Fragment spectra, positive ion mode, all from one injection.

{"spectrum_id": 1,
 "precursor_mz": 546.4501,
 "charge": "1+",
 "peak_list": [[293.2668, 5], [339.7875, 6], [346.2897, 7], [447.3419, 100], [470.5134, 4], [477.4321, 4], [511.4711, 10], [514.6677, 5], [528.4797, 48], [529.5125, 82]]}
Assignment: Best ion formula, uncertain: C34H60NO4+. Some main peaks are unassigned, so the spectrum may be mixed. Retention time: 2731 s.

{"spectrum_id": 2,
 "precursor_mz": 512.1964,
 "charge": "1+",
 "peak_list": [[137.9377, 16], [167.9641, 12], [186.0240, 9, "C3H8NO8+"], [204.0114, 100], [350.1005, 9], [366.1226, 43, "C10H24NO13+"]]}
Assignment: [M+H-H2O]+ of C20H35NO15; a weak lead is globo-H, CC(=O)NC1C(O)OC(CO)C(O)C1OC1OC(CO)C(O)C(O)C1OC1OC(C)C(O)C(O)C1O or something close to it. A better scan would help confirm this. Confidence 0.52. Retention time: 2842 s.
Structure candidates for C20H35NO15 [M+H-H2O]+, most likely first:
- globo-H, CC(=O)NC1C(O)OC(CO)C(O)C1OC1OC(CO)C(O)C(O)C1OC1OC(C)C(O)C(O)C1O, p=0.28
- Glycan Le-X Trisaccharide, CC(=O)NC1C(O)OC(CO)C(OC2OC(CO)C(O)C(O)C2O)C1OC1OC(C)C(O)C(O)C1O, p=0.07
- Glycan Le-A Trisaccharide, CC(=O)NC1C(O)OC(CO)C(OC2OC(C)C(O)C(O)C2O)C1OC1OC(CO)C(O)C(O)C1O, p=0.05
- something else, p=0.60

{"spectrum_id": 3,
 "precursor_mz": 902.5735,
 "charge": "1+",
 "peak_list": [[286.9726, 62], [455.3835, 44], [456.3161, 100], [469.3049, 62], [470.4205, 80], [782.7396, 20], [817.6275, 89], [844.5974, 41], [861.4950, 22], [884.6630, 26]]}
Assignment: Best ion formula, uncertain: C47H85NO13P+. Retention time: 2765 s.

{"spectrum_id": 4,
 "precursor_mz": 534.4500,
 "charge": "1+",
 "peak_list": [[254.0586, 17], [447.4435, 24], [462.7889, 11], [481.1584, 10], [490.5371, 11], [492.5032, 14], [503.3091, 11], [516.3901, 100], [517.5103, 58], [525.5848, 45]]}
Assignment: Best ion formula, uncertain: C33H60NO4+. A better scan would help confirm this. Retention time: 2754 s.

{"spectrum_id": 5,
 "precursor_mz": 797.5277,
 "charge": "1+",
 "peak_list": [[120.9660, 28], [195.0028, 6, "C3H9NaO6P+"], [339.2891, 100, "C21H39O3+"], [361.2712, 12, "C21H38NaO3+"], [459.2480, 72, "C21H41NaO7P+"]]}
Assignment: Best ion formula, uncertain: C42H79NaO10P+. Retention time: 2854 s.

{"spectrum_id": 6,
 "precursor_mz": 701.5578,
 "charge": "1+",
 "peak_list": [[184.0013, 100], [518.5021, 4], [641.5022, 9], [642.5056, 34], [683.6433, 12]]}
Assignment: Best ion formula, uncertain: C39H78N2O6P+. Another ion of the same compound would help confirm this. Retention time: 2774 s.

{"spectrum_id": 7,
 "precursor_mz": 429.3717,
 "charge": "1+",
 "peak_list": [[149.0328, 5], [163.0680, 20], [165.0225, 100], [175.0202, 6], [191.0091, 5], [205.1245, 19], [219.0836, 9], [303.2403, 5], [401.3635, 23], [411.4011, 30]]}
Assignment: Composition C29H49O2+; not identified further. A better scan would help confirm this. Some main peaks are unassigned, so the spectrum may be mixed. Retention time: 2800 s.

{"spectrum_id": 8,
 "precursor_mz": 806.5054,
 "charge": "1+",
 "peak_list": [[152.0066, 5, "C3H3N3NaO3+"], [184.0732, 1], [219.1742, 4, "C15H23O+"], [241.1562, 4, "C15H22NaO+"], [370.1734, 21, "C18H25N3NaO4+"], [588.3405, 16], [806.5077, 100, "precursor"]]}
Assignment: [M+Na]+ of C48H69N3O6; a weak lead is CC(C)Cc1cc(Cn2c(=O)n(Cc3cc(CC(C)C)c(O)c(C(C)(C)C)c3)c(=O)n(Cc3cc(CC(C)C)c(O)c(C(C)(C)C)c3)c2=O)cc(C(C)(C)C)c1O or something close to it. Confidence 0.51. Retention time: 2736 s.
Structure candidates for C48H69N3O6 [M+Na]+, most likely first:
- Irganox 3114, CC(C)(C)c1cc(Cn2c(=O)n(Cc3cc(C(C)(C)C)c(O)c(C(C)(C)C)c3)c(=O)n(Cc3cc(C(C)(C)C)c(O)c(C(C)(C)C)c3)c2=O)cc(C(C)(C)C)c1O, p=0.30
- CC(C)Cc1cc(Cn2c(=O)n(Cc3cc(CC(C)C)c(O)c(C(C)(C)C)c3)c(=O)n(Cc3cc(CC(C)C)c(O)c(C(C)(C)C)c3)c2=O)cc(C(C)(C)C)c1O, p=0.03
- something else, p=0.67

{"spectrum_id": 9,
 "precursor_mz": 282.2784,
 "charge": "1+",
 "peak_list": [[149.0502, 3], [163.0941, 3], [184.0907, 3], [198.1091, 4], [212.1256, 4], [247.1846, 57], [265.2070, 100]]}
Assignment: Best ion formula, uncertain: C18H36NO+. Some main peaks are unassigned, so the spectrum may be mixed. Retention time: 2822 s.

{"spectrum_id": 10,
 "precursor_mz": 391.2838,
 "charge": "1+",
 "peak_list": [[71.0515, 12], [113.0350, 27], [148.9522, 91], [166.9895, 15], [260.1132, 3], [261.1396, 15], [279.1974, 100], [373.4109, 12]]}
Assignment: Best ion formula, uncertain: C24H39O4+. A better scan would help confirm this. Some main peaks are unassigned, so the spectrum may be mixed. Retention time: 2836 s.

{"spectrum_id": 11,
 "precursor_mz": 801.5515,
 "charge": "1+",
 "peak_list": [[203.0758, 5], [219.1019, 100, "C13H15O3+"], [728.4538, 8], [741.6230, 5], [742.5345, 17], [783.7608, 9], [784.5774, 27]]}
Assignment: Best ion formula, uncertain: C48H73N4O6+. Another ion of the same compound would help confirm this. Confidence 0.64. Retention time: 2852 s.

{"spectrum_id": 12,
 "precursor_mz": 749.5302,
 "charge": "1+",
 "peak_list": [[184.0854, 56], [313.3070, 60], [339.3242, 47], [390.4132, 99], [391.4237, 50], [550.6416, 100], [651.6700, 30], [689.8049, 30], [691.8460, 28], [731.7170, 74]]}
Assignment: Best ion formula, uncertain: C40H78O10P+. A better scan would help confirm this. Some main peaks are unassigned, so the spectrum may be mixed. Retention time: 2819 s.

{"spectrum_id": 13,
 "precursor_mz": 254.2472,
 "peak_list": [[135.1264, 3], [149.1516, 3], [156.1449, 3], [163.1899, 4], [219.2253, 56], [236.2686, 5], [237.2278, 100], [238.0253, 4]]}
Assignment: Composition C16H32NO+; not identified further. A better scan would help confirm this. Some main peaks are unassigned, so the spectrum may be mixed. Retention time: 2804 s.

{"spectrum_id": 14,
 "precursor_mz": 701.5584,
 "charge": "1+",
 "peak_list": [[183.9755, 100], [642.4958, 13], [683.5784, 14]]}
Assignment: Best ion formula, uncertain: C39H78N2O6P+. A better scan would help confirm this. Retention time: 2862 s.

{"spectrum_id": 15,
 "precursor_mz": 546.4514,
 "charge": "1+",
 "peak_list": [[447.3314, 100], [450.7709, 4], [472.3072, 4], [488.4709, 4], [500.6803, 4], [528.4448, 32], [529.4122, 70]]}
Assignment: Best ion formula, uncertain: C34H60NO4+. A better scan would help confirm this. Retention time: 2794 s.

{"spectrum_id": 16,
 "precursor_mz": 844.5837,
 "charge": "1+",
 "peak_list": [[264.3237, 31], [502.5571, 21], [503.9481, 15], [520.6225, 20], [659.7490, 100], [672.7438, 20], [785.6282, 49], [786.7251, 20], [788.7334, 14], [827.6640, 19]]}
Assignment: Best ion formula, uncertain: C49H83NO8P+. Some main peaks are unassigned, so the spectrum may be mixed. Retention time: 2742 s.

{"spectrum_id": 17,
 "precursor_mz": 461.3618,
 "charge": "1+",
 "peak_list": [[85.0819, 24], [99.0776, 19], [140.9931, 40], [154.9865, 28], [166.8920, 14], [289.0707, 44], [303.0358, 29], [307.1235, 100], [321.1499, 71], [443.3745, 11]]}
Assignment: Best ion formula, uncertain: C29H49O4+. A better scan would help confirm this. Some main peaks are unassigned, so the spectrum may be mixed. Retention time: 2831 s.

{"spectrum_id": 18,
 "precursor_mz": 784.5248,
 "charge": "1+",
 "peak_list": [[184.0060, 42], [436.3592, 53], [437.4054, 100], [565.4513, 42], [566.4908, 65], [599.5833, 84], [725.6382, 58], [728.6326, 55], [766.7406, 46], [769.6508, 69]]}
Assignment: Best ion formula, uncertain: C48H70N3O6+. Another ion of the same compound would help confirm this. Retention time: 2743 s.

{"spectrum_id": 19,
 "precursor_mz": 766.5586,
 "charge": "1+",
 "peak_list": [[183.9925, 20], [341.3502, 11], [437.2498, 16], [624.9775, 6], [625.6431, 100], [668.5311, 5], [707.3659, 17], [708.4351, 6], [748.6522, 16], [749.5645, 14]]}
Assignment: Best ion formula, uncertain: C40H81NO10P+. Some main peaks are unassigned, so the spectrum may be mixed. Retention time: 2817 s.

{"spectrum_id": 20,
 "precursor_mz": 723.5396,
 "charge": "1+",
 "peak_list": [[146.9817, 11, "C2H5NaO4P+"], [540.4741, 100, "C34H63NNaO2+"], [664.4661, 39, "C36H68NNaO6P+ (C3H9N lost)"], [723.5413, 4, "precursor"]]}
Assignment: A weak lead: SM 34:2;O2, C39H77N2O6P, [M+Na]+. Confidence 0.55. Retention time: 2786 s.

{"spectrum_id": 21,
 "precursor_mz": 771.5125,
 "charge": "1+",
 "peak_list": [[120.9660, 54], [184.0731, 7], [195.0027, 9, "C3H9NaO6P+"], [313.2734, 100, "C19H37O3+"], [335.2553, 6, "C19H36NaO3+"], [339.2890, 99, "C21H39O3+"], [361.2709, 14, "C21H38NaO3+"], [433.2321, 69, "C19H39NaO7P+"], [459.2478, 70, "C21H41NaO7P+"]]}
Assignment: Best ion formula, uncertain: C40H77NaO10P+. Retention time: 2815 s.

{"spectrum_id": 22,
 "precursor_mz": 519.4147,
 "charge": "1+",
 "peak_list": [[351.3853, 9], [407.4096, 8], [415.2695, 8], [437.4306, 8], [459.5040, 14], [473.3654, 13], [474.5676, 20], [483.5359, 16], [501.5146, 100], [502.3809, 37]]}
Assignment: Best ion formula, uncertain: C31H55N2O4+. A better scan would help confirm this. Retention time: 2859 s.

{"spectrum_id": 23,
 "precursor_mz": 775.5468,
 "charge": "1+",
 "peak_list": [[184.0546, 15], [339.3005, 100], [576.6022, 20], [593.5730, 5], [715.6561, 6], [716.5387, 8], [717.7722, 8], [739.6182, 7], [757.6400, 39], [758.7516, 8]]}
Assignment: Best ion formula, uncertain: C42H80O10P+. A better scan would help confirm this. Some main peaks are unassigned, so the spectrum may be mixed. Retention time: 2857 s.

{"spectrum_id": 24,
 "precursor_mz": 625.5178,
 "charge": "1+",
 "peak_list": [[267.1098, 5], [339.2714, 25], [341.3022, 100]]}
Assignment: Best ion formula, uncertain: C41H69O4+. A better scan would help confirm this. Retention time: 2829 s.

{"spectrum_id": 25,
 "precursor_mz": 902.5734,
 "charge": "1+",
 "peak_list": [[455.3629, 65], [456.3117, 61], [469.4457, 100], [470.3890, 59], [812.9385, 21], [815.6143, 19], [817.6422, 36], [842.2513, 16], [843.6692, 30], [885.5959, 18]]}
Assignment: Best ion formula, uncertain: C47H85NO13P+. Retention time: 2849 s.

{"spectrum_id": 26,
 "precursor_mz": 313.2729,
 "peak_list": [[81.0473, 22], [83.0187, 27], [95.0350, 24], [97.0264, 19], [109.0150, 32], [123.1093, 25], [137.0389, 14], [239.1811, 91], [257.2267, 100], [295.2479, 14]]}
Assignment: Fragments with one fitting formula: 95.0350 C3H3N4+. Retention time: 2811 s.

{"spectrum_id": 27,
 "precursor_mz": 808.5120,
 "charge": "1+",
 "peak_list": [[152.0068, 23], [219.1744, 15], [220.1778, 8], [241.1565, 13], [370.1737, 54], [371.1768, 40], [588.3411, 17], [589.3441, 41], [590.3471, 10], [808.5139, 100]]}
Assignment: Best ion formula, uncertain: C48H69N3NaO6+. The selected precursor is its M+2 isotope peak. Confidence 0.65. Retention time: 2743 s.

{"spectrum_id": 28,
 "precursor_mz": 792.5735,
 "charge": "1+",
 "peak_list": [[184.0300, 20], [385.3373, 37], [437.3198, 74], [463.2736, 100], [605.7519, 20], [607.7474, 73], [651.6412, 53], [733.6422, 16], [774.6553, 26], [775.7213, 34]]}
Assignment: Composition C42H83NO10P+; not identified further. A better scan would help confirm this. Retention time: 2854 s.

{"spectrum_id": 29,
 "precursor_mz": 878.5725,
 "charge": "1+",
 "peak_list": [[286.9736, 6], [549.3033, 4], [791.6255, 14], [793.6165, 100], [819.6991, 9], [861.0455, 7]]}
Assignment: Best ion formula, uncertain: C45H85NO13P+. Another ion of the same compound would help confirm this. Some main peaks are unassigned, so the spectrum may be mixed. Retention time: 2807 s.

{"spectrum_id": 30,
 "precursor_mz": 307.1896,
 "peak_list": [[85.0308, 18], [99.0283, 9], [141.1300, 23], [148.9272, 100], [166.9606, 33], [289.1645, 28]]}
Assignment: Best ion formula, uncertain: C18H27O4+. A better scan would help confirm this. Some main peaks are unassigned, so the spectrum may be mixed. Retention time: 2768 s.

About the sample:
Source: Homo sapiens
Acquired on: LTQ Orbitrap Velos
Time: 12 hours
Method: lipidomics, positive mode
Treatment: MERS-CoV delta35 mutant infection
Material: Calu-3 2B4 cells
Dataset: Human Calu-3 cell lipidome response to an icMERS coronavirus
